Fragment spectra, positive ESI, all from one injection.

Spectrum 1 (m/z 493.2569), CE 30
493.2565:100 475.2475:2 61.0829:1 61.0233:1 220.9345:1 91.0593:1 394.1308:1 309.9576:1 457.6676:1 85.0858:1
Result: C28H38NaO6+; most likely C28H38O6 as [M+Na]+. No structure assigned.

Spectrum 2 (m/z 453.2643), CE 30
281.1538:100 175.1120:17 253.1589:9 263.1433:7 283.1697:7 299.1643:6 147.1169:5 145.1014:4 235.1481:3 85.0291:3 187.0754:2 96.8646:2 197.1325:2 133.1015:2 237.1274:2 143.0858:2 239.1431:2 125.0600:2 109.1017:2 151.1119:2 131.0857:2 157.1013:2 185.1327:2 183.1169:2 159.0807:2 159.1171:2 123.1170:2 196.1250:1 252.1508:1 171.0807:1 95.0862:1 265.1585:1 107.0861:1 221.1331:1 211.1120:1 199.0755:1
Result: Ion formula C28H37O5+; adduct and structure open.

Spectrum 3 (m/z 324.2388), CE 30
157.1227:100[C9H17O2+ (loss of C6H17NO4)] 107.9671:3 60.9700:3 137.0707:3 89.0608:3 212.1054:3 316.0107:2 179.8350:2 132.1563:2 229.7605:2 96.8658:2 82.9235:2 186.0150:2 312.8571:2 249.0840:2 155.0781:2 61.9349:2 170.0283:2 67.0221:2 58.9299:2 54.0438:2 173.1555:2 174.2153:2 50.0354:2 90.0076:2 53.0367:2
Result: Best ion formula, uncertain: C15H34NO6+.

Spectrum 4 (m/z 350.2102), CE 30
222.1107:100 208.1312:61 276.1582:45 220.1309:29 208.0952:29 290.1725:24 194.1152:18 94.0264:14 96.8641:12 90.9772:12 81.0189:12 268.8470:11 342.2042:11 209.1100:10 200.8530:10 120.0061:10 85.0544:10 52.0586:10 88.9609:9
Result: Ion formula C18H33KNO3+; adduct and structure open. Another ion of the same compound would help confirm this.

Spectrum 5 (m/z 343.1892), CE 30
57.0709:100[C4H9+] 98.9849:60[H4O4P+] 101.0968:56[C6H13O+] 143.0107:50[C2H8O5P+] 83.0863:46[C6H11+] 55.0552:42[C4H7+] 96.8644:34 125.0001:20[C2H6O4P+] 240.2322:19 199.0733:17[C6H16O5P+ (loss of C8H16O2)] 243.0997:16[C8H20O6P+ (loss of C6H12O)] 138.1255:13 185.2049:13 89.0603:12[C4H9O2+] 304.7862:12 322.1411:12 59.0502:12[C3H7O+] 332.2801:11 229.0370:11 265.2812:11 80.9484:11 85.9519:11 273.3229:11 138.0782:11 149.0910:11 232.2159:11 176.0826:10 294.2179:10 91.9336:10 299.9578:10 323.8486:10 196.2016:10 66.9819:10 100.9245:10 237.0763:10 85.0711:9
Result: C14H32O7P+; most likely C14H31O7P as [M+H]+. No structure assigned.
Chance of each structure for C14H31O7P [M+H]+: bis(2-butoxyethyl) 2-hydroxyethyl phosphate, CCCCOCCOP(=O)(OCCO)OCCOCCCC (30%); 2-butoxyethyl bis(2-ethoxyethyl) phosphate, CCCCOCCOP(=O)(OCCOCC)OCCOCC (25%); not listed (45%)

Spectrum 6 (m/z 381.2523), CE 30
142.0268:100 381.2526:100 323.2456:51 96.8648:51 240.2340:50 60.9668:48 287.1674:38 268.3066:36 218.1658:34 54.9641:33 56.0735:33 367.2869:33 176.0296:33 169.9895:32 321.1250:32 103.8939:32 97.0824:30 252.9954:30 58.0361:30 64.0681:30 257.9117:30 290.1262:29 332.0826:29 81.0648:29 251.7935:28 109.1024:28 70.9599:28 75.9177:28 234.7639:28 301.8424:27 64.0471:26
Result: Ion formula C19H38KN2O3+; adduct and structure open. Another ion of the same compound would help confirm this. Much of the strong signal is not assigned to this ion.

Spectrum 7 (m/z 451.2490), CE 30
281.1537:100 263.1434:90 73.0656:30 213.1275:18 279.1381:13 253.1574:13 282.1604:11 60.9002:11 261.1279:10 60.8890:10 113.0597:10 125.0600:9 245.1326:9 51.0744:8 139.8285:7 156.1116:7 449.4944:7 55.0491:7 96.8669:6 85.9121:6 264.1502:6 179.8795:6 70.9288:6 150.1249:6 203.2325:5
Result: Ion formula C28H35O5+; adduct and structure open.

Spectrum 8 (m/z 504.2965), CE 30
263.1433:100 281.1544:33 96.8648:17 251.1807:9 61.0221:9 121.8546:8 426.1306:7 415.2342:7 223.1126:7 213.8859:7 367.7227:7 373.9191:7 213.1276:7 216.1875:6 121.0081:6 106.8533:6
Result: C28H42NO7+; most likely C28H38O7 as [M+NH4]+. No structure assigned.

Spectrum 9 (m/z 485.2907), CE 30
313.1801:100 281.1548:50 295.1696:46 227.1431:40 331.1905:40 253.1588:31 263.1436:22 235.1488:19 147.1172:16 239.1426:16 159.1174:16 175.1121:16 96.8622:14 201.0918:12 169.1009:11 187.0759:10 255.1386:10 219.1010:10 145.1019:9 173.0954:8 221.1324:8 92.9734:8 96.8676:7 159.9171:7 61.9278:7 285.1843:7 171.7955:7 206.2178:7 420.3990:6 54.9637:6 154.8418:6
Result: Best ion formula, uncertain: C29H41O6+.

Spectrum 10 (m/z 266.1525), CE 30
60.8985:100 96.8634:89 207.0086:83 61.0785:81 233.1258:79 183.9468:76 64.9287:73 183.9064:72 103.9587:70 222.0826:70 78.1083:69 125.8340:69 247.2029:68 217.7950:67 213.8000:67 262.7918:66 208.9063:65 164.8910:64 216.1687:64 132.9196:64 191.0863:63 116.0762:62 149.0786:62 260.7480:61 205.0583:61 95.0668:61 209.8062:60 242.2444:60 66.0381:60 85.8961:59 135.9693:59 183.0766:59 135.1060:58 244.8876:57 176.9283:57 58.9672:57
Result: Ion formula C13H25KNO2+; adduct and structure open. Another ion of the same compound would help confirm this. Much of the strong signal is not assigned to this ion.

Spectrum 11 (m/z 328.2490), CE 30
98.9850:100 293.2115:93 113.0968:66[C7H13O+] 85.1021:63[C6H13+] 163.1122:60[C11H15O+ (loss of C7H19NO3)] 275.2016:60[C18H27O2+ (loss of 2 H2O + NH3)] 125.0967:55[C8H13O+] 181.1228:36[C11H17O2+ (loss of C7H17NO2)] 135.1173:35[C10H15+ (loss of C8H19NO4)] 247.2068:34[C17H27O+ (loss of CH7NO3)] 109.1017:34[C8H13+] 107.0862:31[C8H11+] 173.1178:31[C9H17O3+ (loss of C9H17NO)] 67.0553:30[C5H7+] 121.1019:30[C9H13+] 97.1019:30[C7H13+] 95.0864:30[C7H11+] 170.1181:30[C9H16NO2+ (loss of C9H18O2)] 165.1280:29[C11H17O+ (loss of C7H17NO3)] 145.1016:25[C11H13+ (loss of C7H21NO4)] 149.0965:24[C10H13O+ (loss of C8H21NO3)] 155.1073:24[C9H15O2+ (loss of C9H19NO2)] 81.0707:22[C6H9+] 119.0860:19[C9H11+] 79.0550:18[C6H7+] 83.0865:17[C6H11+] 55.0552:17[C4H7+] 184.1336:17[C10H18NO2+ (loss of C8H16O2)] 135.0809:17[C9H11O+ (loss of C9H23NO3)] 99.0813:15[C6H11O+] 111.0812:15[C7H11O+] 93.0706:14[C7H9+] 69.0710:14[C5H9+] 139.1120:14[C9H15O+ (loss of C9H19NO3)] 95.0498:13[C6H7O+] 151.1116:13[C10H15O+ (loss of C8H19NO3)]
Result: Best ion formula, uncertain: C18H34NO4+.

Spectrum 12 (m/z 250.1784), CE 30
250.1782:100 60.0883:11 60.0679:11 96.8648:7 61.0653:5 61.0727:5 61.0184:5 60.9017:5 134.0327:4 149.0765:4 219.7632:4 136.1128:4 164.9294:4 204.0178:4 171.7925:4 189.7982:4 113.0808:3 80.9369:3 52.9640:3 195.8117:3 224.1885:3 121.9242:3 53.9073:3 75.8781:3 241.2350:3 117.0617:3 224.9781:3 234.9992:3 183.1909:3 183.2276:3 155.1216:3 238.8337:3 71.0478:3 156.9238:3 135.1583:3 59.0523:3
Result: Ion formula C13H25NNaO2+; adduct and structure open. Another ion of the same compound would help confirm this.

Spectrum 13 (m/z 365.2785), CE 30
307.2725:100[C17H36N2NaO+ (loss of C2H2O2)] 126.0530:77[C4H9NNaO2+] 262.2148:68[C15H29NNaO+ (loss of C4H9NO2)] 365.2781:50[precursor] 240.2327:32[C15H30NO+ (loss of C4H8NNaO2)] 203.0531:10 307.3065:7 96.8645:6 185.0421:5 80.9485:4 210.9070:4 287.3507:4 321.1166:4 225.8987:4 344.1568:4 234.9252:4 189.2148:3 191.9844:3 272.1233:3 167.9973:3 303.9619:3 178.8064:3 197.9158:3 309.3295:3 78.9942:3 266.0453:3 255.9131:3 109.9886:3 77.0130:3 172.8018:3 229.7724:3 206.1225:3 104.1117:3 123.9794:3
Result: Likely Lauramidopropyl betaine, CCCCCCCCCCCC(=O)NCCC[N+](C)(C)CC(=O)[O-] or a close isomer (C19H38N2O3, [M+Na]+). Another ion of the same compound would help confirm this.

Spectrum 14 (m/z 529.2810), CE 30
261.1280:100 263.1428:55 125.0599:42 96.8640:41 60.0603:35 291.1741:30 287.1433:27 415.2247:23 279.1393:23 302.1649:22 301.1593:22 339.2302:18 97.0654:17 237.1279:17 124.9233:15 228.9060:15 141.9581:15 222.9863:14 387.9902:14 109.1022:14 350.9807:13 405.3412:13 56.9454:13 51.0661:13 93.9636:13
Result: Best ion formula, uncertain: C30H41O8+.

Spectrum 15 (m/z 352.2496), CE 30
250.1420:100[C12H21NNaO3+ (loss of C6H14O)] 352.2468:25[precursor] 264.1576:20[C13H23NNaO3+ (loss of C5H12O)] 81.0194:18[CH5O4+] 194.1156:11[C9H17NNaO2+ (loss of C9H18O2)] 94.0272:9[C3H5NNaO+] 165.1129:3 207.1366:3 151.0972:3 108.0426:3 220.1313:2 180.0998:2 334.2366:2 196.0951:2 191.1282:2 164.1050:2 122.0580:2 136.0737:1 166.0844:1 207.1236:1 150.0895:1 95.0349:1 193.1201:1 318.2409:1 224.1258:1 206.1155:1 96.8651:1
Result: Best ion formula, uncertain: C18H35NNaO4+.

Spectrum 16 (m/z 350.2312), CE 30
350.2311:100[precursor] 222.1107:13[C10H17NNaO3+ (loss of C8H16O)] 206.1157:2[C10H17NNaO2+ (loss of C8H16O2)] 250.1412:2 304.1901:2[C16H27NNaO3+ (loss of C2H6O)] 236.1263:2[C11H19NNaO3+ (loss of C7H14O)] 208.1316:2[C10H19NNaO2+ (loss of C8H14O2)] 135.0033:2 220.1305:1 205.1200:1[C11H18NaO2+ (loss of C7H15NO2)] 246.1453:1 210.2562:1 90.1178:1 51.9796:1
Result: Best ion formula, uncertain: C18H33NNaO4+.
